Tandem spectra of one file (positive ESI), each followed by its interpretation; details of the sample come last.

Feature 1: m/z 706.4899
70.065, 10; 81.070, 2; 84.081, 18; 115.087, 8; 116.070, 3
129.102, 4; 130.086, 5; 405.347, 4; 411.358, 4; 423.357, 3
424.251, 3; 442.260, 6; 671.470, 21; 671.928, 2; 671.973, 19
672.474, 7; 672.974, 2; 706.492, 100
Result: Fragments with one fitting formula: 116.070 C5H10NO2+, 115.087 C5H11N2O+, 84.081 C5H10N+, 81.070 C6H9+, 70.065 C4H8N+. Commonly read as 84.081 (lysine or pipecolate immonium), 70.065 (proline immonium), though other structures fit. Observed at 21.7 min.

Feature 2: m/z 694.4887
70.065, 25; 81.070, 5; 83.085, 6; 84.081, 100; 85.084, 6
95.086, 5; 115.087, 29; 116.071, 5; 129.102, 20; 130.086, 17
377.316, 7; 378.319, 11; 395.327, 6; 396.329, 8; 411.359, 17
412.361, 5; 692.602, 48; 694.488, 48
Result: Ion formula probably C35H64N7O7+. Observed at 21.8 min.
Peaks: 70.065 C4H8N+; 81.070 C6H9+; 83.085 C6H11+; 84.081 C5H10N+; 95.086 C7H11+; 115.087 C5H11N2O+; 116.071 C5H10NO2+; 129.102 C6H13N2O+; 130.086 C6H12NO2+; 377.316 C23H41N2O2+; 378.319 C16H40N7O3+; 395.327 C23H43N2O3+; 411.359 C24H47N2O3+; 694.488 precursor

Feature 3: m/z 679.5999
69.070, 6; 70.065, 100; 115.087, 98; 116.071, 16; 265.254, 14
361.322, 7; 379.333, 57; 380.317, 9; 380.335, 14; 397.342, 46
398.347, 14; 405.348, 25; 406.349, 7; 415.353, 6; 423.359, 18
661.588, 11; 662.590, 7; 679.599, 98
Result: Ion C41H79N2O5+, likely [M+H]+ of C41H78N2O5; structure open. Observed at 21.8 min.
Peaks: 69.070 C5H9+; 70.065 C4H8N+; 115.087 C5H11N2O+; 116.071 C5H10NO2+; 265.254 C18H33O+; 361.322 C23H41N2O+; 379.333 C23H43N2O2+; 380.317 C23H42NO3+; 397.342 C23H45N2O3+; 405.348 C25H45N2O2+; 415.353 C23H47N2O4+; 423.359 C25H47N2O3+; 661.588 C41H77N2O4+; 679.599 precursor
Candidates for C41H78N2O5 [M+H]+, with the chance of each: 0.12 CCCCCCCCC=CCCCCCCCC(=O)OC(CCCCCCCCC)CCCCCCCC(=O)NC(CCCN)C(=O)O; 0.07 CCCCCCCCC=CCCCCCCCC(=O)OC(CCCCCCCCCCCCCCC)CC(=O)NC(CCCN)C(=O)O (in silico); 0.81 not listed

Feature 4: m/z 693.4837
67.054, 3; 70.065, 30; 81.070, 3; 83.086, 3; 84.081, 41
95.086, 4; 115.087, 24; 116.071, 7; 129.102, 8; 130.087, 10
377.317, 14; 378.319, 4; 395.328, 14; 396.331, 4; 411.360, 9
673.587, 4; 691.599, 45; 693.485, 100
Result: Fragments with one fitting formula: 130.087 C6H12NO2+, 116.071 C5H10NO2+, 115.087 C5H11N2O+, 95.086 C7H11+, 84.081 C5H10N+, 83.086 C6H11+, 81.070 C6H9+, 70.065 C4H8N+, 67.054 C5H7+. Commonly read as 84.081 (lysine or pipecolate immonium), 70.065 (proline immonium), though other structures fit. Observed at 21.9 min.

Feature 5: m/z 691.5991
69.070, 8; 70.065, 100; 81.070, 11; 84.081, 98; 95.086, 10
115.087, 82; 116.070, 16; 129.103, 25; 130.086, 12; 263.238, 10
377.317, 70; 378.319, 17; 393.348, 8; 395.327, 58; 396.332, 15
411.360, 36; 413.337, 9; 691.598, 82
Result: [M+H]+ of C42H78N2O5; a weak lead is CCCCCC=CCC=CCCCCCCCCCC(=O)OC(CCCCCCCC)CCCCCCCC(=O)NC(CCCN)C(=O)O or something close to it. Observed at 21.9 min.
Peaks: 69.070 C5H9+; 70.065 C4H8N+; 81.070 C6H9+; 84.081 C5H10N+; 95.086 C7H11+; 115.087 C5H11N2O+; 116.070 C5H10NO2+; 129.103 C6H13N2O+; 130.086 C6H12NO2+; 263.238 C18H31O+; 377.317 C23H41N2O2+; 393.348 C24H45N2O2+; 395.327 C23H43N2O3+; 411.360 C24H47N2O3+; 413.337 C23H45N2O4+; 691.598 precursor

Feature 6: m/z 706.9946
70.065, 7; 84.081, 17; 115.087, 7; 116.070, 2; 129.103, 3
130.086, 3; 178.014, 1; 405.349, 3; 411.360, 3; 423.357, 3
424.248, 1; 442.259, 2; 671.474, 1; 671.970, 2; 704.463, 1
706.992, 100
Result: Fragments with one fitting formula: 129.103 C6H13N2O+, 116.070 C5H10NO2+, 115.087 C5H11N2O+, 84.081 C5H10N+, 70.065 C4H8N+. Commonly read as 84.081 (lysine or pipecolate immonium), 70.065 (proline immonium), though other structures fit. Observed at 21.9 min.

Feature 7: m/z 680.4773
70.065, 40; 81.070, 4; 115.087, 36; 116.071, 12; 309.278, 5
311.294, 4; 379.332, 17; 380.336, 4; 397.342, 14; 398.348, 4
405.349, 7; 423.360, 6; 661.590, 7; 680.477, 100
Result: Fragments with one fitting formula: 116.071 C5H10NO2+, 115.087 C5H11N2O+, 81.070 C6H9+, 70.065 C4H8N+. Commonly read as 70.065 (proline immonium), though other structures fit. Observed at 22.0 min.

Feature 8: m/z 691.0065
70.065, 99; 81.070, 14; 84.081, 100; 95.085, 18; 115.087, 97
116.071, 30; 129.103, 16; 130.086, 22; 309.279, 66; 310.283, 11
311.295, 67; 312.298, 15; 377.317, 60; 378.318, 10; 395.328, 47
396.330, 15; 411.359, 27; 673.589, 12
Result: Fragments with one fitting formula: 116.071 C5H10NO2+, 115.087 C5H11N2O+, 95.085 C7H11+, 84.081 C5H10N+, 81.070 C6H9+, 70.065 C4H8N+. Commonly read as 84.081 (lysine or pipecolate immonium), 70.065 (proline immonium), though other structures fit. Observed at 22.0 min.

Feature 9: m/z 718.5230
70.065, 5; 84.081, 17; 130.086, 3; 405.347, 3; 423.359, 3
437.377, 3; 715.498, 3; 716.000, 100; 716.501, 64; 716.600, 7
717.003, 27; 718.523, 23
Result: Fragments with one fitting formula: 84.081 C5H10N+, 70.065 C4H8N+. Commonly read as 84.081 (lysine or pipecolate immonium), though other structures fit. Observed at 22.3 min.

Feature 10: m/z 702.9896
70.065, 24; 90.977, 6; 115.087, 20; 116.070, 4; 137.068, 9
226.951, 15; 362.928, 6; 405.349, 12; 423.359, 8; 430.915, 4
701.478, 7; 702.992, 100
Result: Fragments with one fitting formula: 116.070 C5H10NO2+, 115.087 C5H11N2O+, 70.065 C4H8N+. Commonly read as 70.065 (proline immonium), though other structures fit. Observed at 22.5 min.

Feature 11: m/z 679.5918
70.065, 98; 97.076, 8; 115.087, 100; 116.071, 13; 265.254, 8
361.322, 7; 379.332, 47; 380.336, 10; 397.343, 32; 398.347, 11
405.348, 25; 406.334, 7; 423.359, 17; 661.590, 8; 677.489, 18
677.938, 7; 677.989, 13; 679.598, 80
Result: Fragments with one fitting formula: 116.071 C5H10NO2+, 115.087 C5H11N2O+, 97.076 C5H9N2+, 70.065 C4H8N+. Commonly read as 70.065 (proline immonium), though other structures fit. Observed at 22.5 min.

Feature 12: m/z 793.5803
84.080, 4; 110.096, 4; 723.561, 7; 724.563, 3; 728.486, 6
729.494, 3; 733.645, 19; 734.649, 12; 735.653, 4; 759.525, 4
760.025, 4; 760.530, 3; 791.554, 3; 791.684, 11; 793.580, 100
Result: Fragments with one fitting formula: 110.096 C7H12N+, 84.080 C5H10N+. Commonly read as 84.080 (lysine or pipecolate immonium), though other structures fit. Observed at 23.0 min.

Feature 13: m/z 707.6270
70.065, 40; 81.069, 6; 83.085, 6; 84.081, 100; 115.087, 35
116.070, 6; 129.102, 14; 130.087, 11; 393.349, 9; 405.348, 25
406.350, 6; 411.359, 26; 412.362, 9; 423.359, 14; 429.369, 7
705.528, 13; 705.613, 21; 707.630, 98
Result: Ion C43H83N2O5+, likely [M+H]+ of C43H82N2O5; structure open. Observed at 23.2 min.
Peaks: 70.065 C4H8N+; 81.069 C6H9+; 83.085 C6H11+; 84.081 C5H10N+; 115.087 C5H11N2O+; 116.070 C5H10NO2+; 129.102 C6H13N2O+; 130.087 C6H12NO2+; 393.349 C24H45N2O2+; 405.348 C25H45N2O2+; 411.359 C24H47N2O3+; 423.359 C25H47N2O3+; 429.369 C24H49N2O4+; 707.630 precursor
Candidates for C43H82N2O5 [M+H]+, with the chance of each: 0.26 CCCCCCCCCC=CCCCCCCCC(=O)OC(CCCCCCCCCC)CCCCCCCC(=O)NC(CCCN)C(=O)O; 0.12 CCCCCCCCC=CC(CCCCCCCCC(=O)NC(CCCN)C(=O)O)OC(=O)CCCCCCCCCCCCCCCCC; 0.05 CCCCCCCCCCC=CCCCCCC(CCCCCCCC(=O)NC(CCCN)C(=O)O)OC(=O)CCCCCCCCCCC; 0.04 CCCCCCCCC=CCCCCCCCC(=O)OC(CCCCCCCCCCC)CCCCCCCC(=O)NC(CCCN)C(=O)O; 0.04 CCCCCCCCC=CCCCC(CCCCCCCC(=O)NC(CCCN)C(=O)O)OC(=O)CCCCCCCCCCCCCCC; 0.49 not listed

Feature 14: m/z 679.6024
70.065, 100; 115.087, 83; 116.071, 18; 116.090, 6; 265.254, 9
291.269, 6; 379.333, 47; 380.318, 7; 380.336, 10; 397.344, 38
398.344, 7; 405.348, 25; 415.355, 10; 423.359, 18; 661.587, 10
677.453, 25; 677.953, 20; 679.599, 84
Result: Ion C41H79N2O5+, likely [M+H]+ of C41H78N2O5; structure open. Observed at 23.3 min.
Peaks: 70.065 C4H8N+; 115.087 C5H11N2O+; 116.071 C5H10NO2+; 265.254 C18H33O+; 291.269 C20H35O+; 379.333 C23H43N2O2+; 380.318 C23H42NO3+; 397.344 C23H45N2O3+; 405.348 C25H45N2O2+; 415.355 C23H47N2O4+; 423.359 C25H47N2O3+; 661.587 C41H77N2O4+; 679.599 precursor
Candidates for C41H78N2O5 [M+H]+, with the chance of each: 0.12 CCCCCCCCC=CCCCCCCCC(=O)OC(CCCCCCCCC)CCCCCCCC(=O)NC(CCCN)C(=O)O; 0.07 CCCCCCCCC=CCCCCCCCC(=O)OC(CCCCCCCCCCCCCCC)CC(=O)NC(CCCN)C(=O)O (in silico); 0.81 not listed

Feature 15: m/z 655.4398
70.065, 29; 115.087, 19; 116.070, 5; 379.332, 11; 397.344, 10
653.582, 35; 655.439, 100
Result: Fragments with one fitting formula: 116.070 C5H10NO2+, 115.087 C5H11N2O+, 70.065 C4H8N+. Commonly read as 70.065 (proline immonium), though other structures fit. Observed at 23.3 min.

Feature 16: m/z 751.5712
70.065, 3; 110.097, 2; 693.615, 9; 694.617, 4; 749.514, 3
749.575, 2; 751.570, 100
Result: Fragments with one fitting formula: 110.097 C7H12N+, 70.065 C4H8N+. Commonly read as 70.065 (proline immonium), though other structures fit. Observed at 23.7 min.

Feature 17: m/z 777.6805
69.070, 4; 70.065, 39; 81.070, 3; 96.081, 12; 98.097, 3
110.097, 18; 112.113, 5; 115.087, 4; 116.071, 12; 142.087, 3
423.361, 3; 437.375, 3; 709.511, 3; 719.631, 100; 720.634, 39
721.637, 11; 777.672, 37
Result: Fragments with one fitting formula: 116.071 C5H10NO2+, 112.113 C7H14N+, 110.097 C7H12N+, 96.081 C6H10N+, 70.065 C4H8N+. Commonly read as 70.065 (proline immonium), though other structures fit. Observed at 24.1 min.

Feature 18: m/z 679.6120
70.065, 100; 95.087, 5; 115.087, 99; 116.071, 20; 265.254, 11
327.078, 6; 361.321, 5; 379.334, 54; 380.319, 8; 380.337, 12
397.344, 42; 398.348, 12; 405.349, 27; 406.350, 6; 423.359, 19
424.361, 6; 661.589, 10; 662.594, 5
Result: Fragments with one fitting formula: 116.071 C5H10NO2+, 115.087 C5H11N2O+, 70.065 C4H8N+. Commonly read as 70.065 (proline immonium), though other structures fit. Observed at 24.2 min.

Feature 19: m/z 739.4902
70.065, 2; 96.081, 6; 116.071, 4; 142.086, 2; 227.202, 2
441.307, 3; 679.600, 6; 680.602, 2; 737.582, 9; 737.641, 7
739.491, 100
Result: Fragments with one fitting formula: 116.071 C5H10NO2+, 96.081 C6H10N+, 70.065 C4H8N+. Commonly read as 70.065 (proline immonium), though other structures fit. Observed at 24.2 min.

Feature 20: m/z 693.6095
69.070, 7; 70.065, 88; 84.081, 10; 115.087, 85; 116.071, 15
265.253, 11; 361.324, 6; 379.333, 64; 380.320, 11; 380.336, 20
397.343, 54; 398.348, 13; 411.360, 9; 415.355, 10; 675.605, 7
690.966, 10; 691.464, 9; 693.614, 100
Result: Fragments with one fitting formula: 116.071 C5H10NO2+, 115.087 C5H11N2O+, 84.081 C5H10N+, 70.065 C4H8N+, 69.070 C5H9+. Commonly read as 70.065 (proline immonium), though other structures fit. Observed at 24.3 min.

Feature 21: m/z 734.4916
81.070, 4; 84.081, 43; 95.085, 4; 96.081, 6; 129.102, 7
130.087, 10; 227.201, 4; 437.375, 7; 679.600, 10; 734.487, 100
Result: Fragments with one fitting formula: 130.087 C6H12NO2+, 96.081 C6H10N+, 95.085 C7H11+, 84.081 C5H10N+, 81.070 C6H9+. Commonly read as 84.081 (lysine or pipecolate immonium), though other structures fit. Observed at 24.3 min.

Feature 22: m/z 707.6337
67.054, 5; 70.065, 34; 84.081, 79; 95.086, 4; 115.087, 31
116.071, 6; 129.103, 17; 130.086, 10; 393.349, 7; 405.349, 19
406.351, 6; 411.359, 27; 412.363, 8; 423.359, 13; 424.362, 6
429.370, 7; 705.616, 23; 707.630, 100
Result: Ion C43H83N2O5+, likely [M+H]+ of C43H82N2O5; structure open. Observed at 24.3 min.
Peaks: 67.054 C5H7+; 70.065 C4H8N+; 84.081 C5H10N+; 95.086 C7H11+; 115.087 C5H11N2O+; 116.071 C5H10NO2+; 129.103 C6H13N2O+; 130.086 C6H12NO2+; 393.349 C24H45N2O2+; 405.349 C25H45N2O2+; 411.359 C24H47N2O3+; 423.359 C25H47N2O3+; 429.370 C24H49N2O4+; 707.630 precursor
Candidates for C43H82N2O5 [M+H]+, with the chance of each: 0.26 CCCCCCCCCC=CCCCCCCCC(=O)OC(CCCCCCCCCC)CCCCCCCC(=O)NC(CCCN)C(=O)O; 0.12 CCCCCCCCC=CC(CCCCCCCCC(=O)NC(CCCN)C(=O)O)OC(=O)CCCCCCCCCCCCCCCCC; 0.05 CCCCCCCCCCC=CCCCCCC(CCCCCCCC(=O)NC(CCCN)C(=O)O)OC(=O)CCCCCCCCCCC; 0.04 CCCCCCCCC=CCCCCCCCC(=O)OC(CCCCCCCCCCC)CCCCCCCC(=O)NC(CCCN)C(=O)O; 0.04 CCCCCCCCC=CCCCC(CCCCCCCC(=O)NC(CCCN)C(=O)O)OC(=O)CCCCCCCCCCCCCCC; 0.49 not listed

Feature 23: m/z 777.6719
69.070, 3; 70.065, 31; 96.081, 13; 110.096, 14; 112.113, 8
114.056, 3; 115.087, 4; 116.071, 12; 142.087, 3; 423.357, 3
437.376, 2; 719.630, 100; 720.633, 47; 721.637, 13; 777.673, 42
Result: Fragments with one fitting formula: 116.071 C5H10NO2+, 112.113 C7H14N+, 110.096 C7H12N+, 96.081 C6H10N+, 70.065 C4H8N+. Commonly read as 70.065 (proline immonium), though other structures fit. Observed at 24.3 min.

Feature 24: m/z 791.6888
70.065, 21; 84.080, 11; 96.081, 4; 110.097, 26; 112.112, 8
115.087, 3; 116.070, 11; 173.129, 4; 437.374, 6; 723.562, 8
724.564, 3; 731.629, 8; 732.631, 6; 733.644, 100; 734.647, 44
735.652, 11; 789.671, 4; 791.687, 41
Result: Fragments with one fitting formula: 116.070 C5H10NO2+, 112.112 C7H14N+, 110.097 C7H12N+, 84.080 C5H10N+, 70.065 C4H8N+. Commonly read as 70.065 (proline immonium), though other structures fit. Observed at 24.3 min.

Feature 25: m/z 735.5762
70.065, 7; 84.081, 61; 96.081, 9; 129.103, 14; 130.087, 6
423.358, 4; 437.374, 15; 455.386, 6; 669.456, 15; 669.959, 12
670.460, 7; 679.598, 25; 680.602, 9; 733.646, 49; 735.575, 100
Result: Fragments with one fitting formula: 130.087 C6H12NO2+, 129.103 C6H13N2O+, 96.081 C6H10N+, 84.081 C5H10N+, 70.065 C4H8N+. Commonly read as 84.081 (lysine or pipecolate immonium), though other structures fit. Observed at 24.8 min.

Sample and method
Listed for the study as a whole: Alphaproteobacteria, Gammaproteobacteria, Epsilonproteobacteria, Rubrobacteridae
Mass spectrometer: maXis
Study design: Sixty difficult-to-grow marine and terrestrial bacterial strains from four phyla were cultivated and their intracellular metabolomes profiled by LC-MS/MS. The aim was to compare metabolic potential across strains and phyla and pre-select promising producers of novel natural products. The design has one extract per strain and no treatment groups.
Extract: acetone extract of biomass
Material: bacterial cells
Method: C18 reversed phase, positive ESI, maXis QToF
Data set: A metabolomics toolbox to assess and compare the metabolic potential of unexplored recalcitrant bacteria
